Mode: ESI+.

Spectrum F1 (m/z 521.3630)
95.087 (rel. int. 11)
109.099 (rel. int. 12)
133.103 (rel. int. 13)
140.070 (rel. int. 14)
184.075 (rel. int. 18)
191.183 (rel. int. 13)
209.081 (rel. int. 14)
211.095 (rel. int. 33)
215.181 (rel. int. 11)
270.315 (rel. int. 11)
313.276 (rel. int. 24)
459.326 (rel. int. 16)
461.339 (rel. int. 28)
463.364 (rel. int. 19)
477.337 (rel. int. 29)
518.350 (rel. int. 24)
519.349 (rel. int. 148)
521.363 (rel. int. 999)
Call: Mass differences fit C2H4O2 to 461.339. By mass alone: 95.087 C7H11+. No confident formula. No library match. It comes off at 543 s.

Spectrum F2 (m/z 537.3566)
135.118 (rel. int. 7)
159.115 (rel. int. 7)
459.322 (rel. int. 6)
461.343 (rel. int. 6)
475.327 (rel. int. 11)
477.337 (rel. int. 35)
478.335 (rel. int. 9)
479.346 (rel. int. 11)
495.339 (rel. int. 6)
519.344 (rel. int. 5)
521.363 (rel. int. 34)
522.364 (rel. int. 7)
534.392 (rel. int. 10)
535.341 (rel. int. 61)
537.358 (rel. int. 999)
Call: Tentative composition C32H50NaO5+. This scan alone may not settle the call. It comes off at 543 s.

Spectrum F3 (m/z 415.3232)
95.086 (rel. int. 88) = C7H11+
107.088 (rel. int. 57)
121.065 (rel. int. 44) = C8H9O+
121.102 (rel. int. 82) = C9H13+
135.081 (rel. int. 48) = C9H11O+
135.119 (rel. int. 70) = C10H15+
137.130 (rel. int. 51)
149.099 (rel. int. 39)
149.133 (rel. int. 41) = C11H17+
161.101 (rel. int. 38)
161.133 (rel. int. 60) = C12H17+
163.148 (rel. int. 58) = C12H19+
191.180 (rel. int. 40) = C14H23+
205.161 (rel. int. 68) = C14H21O+
205.200 (rel. int. 53)
219.173 (rel. int. 129) = C15H23O+
233.193 (rel. int. 98)
415.323 (rel. int. 999) = precursor
Call: Tentative composition C27H43O3+. It comes off at 546 s.
Chance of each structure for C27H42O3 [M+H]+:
  CCOC1OC(=O)C=C1CCC=C(C)CCC=C(C)CCC1=C(C)CCCC1(C)C: 10%
  CCOC1C=C(CCC=C(C)CCC=C(C)CCC2=C(C)CCCC2(C)C)C(=O)O1: 5%
  Cabralealactone, CC1(C2CCC3(C)C2CCC2C4(C)CCC(=O)C(C)(C)C4CCC23C)CCC(=O)O1: 3%
  other: 82%

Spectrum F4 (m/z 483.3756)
107.086 (rel. int. 306) = C8H11+
109.101 (rel. int. 403)
121.102 (rel. int. 408) = C9H13+
123.117 (rel. int. 295) = C9H15+
133.102 (rel. int. 347) = C10H13+
135.117 (rel. int. 449) = C10H15+
147.117 (rel. int. 465) = C11H15+
149.131 (rel. int. 327)
161.133 (rel. int. 423) = C12H17+
175.148 (rel. int. 313) = C13H19+
187.148 (rel. int. 393) = C14H19+
189.164 (rel. int. 642) = C14H21+
191.180 (rel. int. 999) = C14H23+
203.180 (rel. int. 532) = C15H23+
217.159 (rel. int. 460)
217.195 (rel. int. 344)
421.349 (rel. int. 326)
481.374 (rel. int. 490)
Call: Tentative composition C30H52NaO3+. The call may need more than this one scan. It comes off at 549 s.

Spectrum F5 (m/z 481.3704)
109.102 (rel. int. 116) = C8H13+
121.066 (rel. int. 145) = C8H9O+
123.081 (rel. int. 109) = C8H11O+
149.099 (rel. int. 116)
161.097 (rel. int. 123) = C11H13O+
161.132 (rel. int. 111) = C12H17+
175.113 (rel. int. 211) = C12H15O+
189.128 (rel. int. 253) = C13H17O+
189.164 (rel. int. 100) = C14H21+
217.158 (rel. int. 124) = C15H21O+
229.159 (rel. int. 150) = C16H21O+
243.175 (rel. int. 323) = C17H23O+
255.176 (rel. int. 122) = C18H23O+
311.240 (rel. int. 147) = C22H31O+
357.244 (rel. int. 259) = C23H33O3+
371.260 (rel. int. 999) = C24H35O3+
372.264 (rel. int. 267)
481.370 (rel. int. 660) = precursor
Call: Tentative composition C32H49O3+. It comes off at 557 s.

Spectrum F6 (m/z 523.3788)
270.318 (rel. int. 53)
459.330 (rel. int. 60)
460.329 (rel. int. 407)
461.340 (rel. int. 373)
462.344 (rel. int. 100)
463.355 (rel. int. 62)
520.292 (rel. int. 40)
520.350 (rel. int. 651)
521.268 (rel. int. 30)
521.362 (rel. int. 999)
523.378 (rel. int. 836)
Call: Formula candidates: C34H51O4+, score 0.39. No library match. It comes off at 559 s.

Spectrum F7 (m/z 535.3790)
95.085 (rel. int. 36) = C7H11+
149.132 (rel. int. 32)
175.147 (rel. int. 51)
282.278 (rel. int. 39)
475.324 (rel. int. 96) = C30H44NaO3+ (C3H8O lost)
477.339 (rel. int. 40)
478.340 (rel. int. 34)
493.368 (rel. int. 48)
521.365 (rel. int. 32) = C32H50NaO4+ (CH2 lost)
533.329 (rel. int. 69)
533.378 (rel. int. 131)
535.379 (rel. int. 999) = precursor
Call: Likely formula C33H52O4 ([M+Na]+, ion C33H52NaO4+). This ion alone may not settle the call. It comes off at 571 s.

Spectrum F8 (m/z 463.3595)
119.086 (rel. int. 336) = C9H11+
121.101 (rel. int. 163) = C9H13+
133.102 (rel. int. 308) = C10H13+
135.116 (rel. int. 186)
145.102 (rel. int. 164) = C11H13+
147.117 (rel. int. 182) = C11H15+
159.117 (rel. int. 255) = C12H15+
161.133 (rel. int. 576) = C12H17+
171.116 (rel. int. 176)
173.132 (rel. int. 277) = C13H17+
175.150 (rel. int. 206) = C13H19+
185.133 (rel. int. 286) = C14H17+
199.148 (rel. int. 240)
213.166 (rel. int. 185) = C16H21+
226.173 (rel. int. 179)
241.195 (rel. int. 999)
242.198 (rel. int. 270)
301.217 (rel. int. 167)
Call: Tentatively 11-oxo-alpha-amyrin, CC1CCC2(C)CCC3(C)C(=CC(=O)C4C5(C)CCC(O)C(C)(C)C5CCC43C)C2C1C (C30H48O2, [M+Na]+). This ion alone may not settle the call. It comes off at 572 s.

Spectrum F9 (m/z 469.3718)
109.102 (rel. int. 999) = C8H13+
121.102 (rel. int. 188) = C9H13+
123.117 (rel. int. 232) = C9H15+
133.102 (rel. int. 310) = C10H13+
135.116 (rel. int. 351) = C10H15+
137.096 (rel. int. 216) = C9H13O+
147.116 (rel. int. 266) = C11H15+
149.134 (rel. int. 228) = C11H17+
161.132 (rel. int. 244) = C12H17+
187.150 (rel. int. 188) = C14H19+
189.164 (rel. int. 310) = C14H21+
191.180 (rel. int. 725) = C14H23+
201.164 (rel. int. 214) = C15H21+
203.181 (rel. int. 270) = C15H23+
219.173 (rel. int. 270) = C15H23O+
281.283 (rel. int. 374) = C19H37O+
409.347 (rel. int. 671) = C29H45O+ (C2H4O2 lost)
410.351 (rel. int. 211)
Call: Tentative composition C31H49O3+. It comes off at 582 s.

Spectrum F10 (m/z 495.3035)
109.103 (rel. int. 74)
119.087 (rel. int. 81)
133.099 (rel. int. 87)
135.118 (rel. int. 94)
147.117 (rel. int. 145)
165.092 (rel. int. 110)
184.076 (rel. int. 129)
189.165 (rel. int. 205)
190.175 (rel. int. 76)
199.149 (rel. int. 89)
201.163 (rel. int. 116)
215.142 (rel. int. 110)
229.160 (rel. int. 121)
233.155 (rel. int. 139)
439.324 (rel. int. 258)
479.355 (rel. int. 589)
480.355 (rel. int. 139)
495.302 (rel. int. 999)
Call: Ion formula C29H45NaO3P+; adduct and structure open. This ion alone may not settle the call. It comes off at 590 s.

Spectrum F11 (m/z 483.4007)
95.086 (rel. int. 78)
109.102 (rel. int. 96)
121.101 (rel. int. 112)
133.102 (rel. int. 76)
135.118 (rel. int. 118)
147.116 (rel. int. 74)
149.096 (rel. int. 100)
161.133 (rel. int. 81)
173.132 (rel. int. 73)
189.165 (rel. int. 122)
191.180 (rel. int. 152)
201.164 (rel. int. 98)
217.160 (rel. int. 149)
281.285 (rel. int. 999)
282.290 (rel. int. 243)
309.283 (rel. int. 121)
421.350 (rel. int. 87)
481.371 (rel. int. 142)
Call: By mass alone: 135.118 C10H15+, 109.102 C8H13+. Formula candidates: C29H55O5+, score 0.17. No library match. It comes off at 593 s.

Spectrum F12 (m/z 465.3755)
95.086 (rel. int. 366) = C7H11+
107.087 (rel. int. 268) = C8H11+
109.102 (rel. int. 716) = C8H13+
121.101 (rel. int. 272) = C9H13+
135.119 (rel. int. 291)
145.101 (rel. int. 394) = C11H13+
157.101 (rel. int. 278) = C12H13+
159.118 (rel. int. 278) = C12H15+
185.134 (rel. int. 279) = C14H17+
197.133 (rel. int. 362) = C15H17+
213.163 (rel. int. 298) = C16H21+
225.164 (rel. int. 271) = C17H21+
227.180 (rel. int. 311) = C17H23+
239.181 (rel. int. 812) = C18H23+
253.196 (rel. int. 318) = C19H25+
405.354 (rel. int. 665) = C30H45+ (C2H4O2 lost)
406.354 (rel. int. 280)
465.376 (rel. int. 999) = precursor
Call: Tentative composition C32H49O2+. This scan alone may not settle the call. It comes off at 596 s.

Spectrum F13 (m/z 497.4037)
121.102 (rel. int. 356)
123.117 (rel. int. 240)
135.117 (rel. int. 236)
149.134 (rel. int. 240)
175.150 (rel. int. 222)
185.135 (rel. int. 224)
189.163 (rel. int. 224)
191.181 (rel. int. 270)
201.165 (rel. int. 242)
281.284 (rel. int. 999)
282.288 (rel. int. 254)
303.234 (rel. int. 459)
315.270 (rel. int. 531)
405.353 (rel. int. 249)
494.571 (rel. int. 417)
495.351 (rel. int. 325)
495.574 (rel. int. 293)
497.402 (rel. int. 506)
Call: By mass alone: 149.134 C11H17+, 121.102 C9H13+. Formula candidates: C30H57O3S+, score 0.09. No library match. It comes off at 602 s.

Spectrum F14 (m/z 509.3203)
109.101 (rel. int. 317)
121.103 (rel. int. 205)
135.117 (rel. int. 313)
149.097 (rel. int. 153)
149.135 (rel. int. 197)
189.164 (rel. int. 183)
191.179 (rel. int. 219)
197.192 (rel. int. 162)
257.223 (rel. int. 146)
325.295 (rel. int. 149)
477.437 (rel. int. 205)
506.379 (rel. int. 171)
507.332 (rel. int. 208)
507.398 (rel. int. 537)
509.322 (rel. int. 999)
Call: Tentative composition C30H47NaO3P+. This ion alone may not settle the call. It comes off at 603 s.

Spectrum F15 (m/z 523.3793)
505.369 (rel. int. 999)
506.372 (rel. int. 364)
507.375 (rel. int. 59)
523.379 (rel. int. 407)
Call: Mass differences fit H2O to 505.369. Formula candidates: C29H51N2O6+, score 0.12. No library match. It comes off at 606 s.

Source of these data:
Source given for the study: food metagenome
Mass spectrometer: maXis
Material: food
Method: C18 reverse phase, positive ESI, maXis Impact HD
Dataset: GFOP - Food - Plate1-26;28
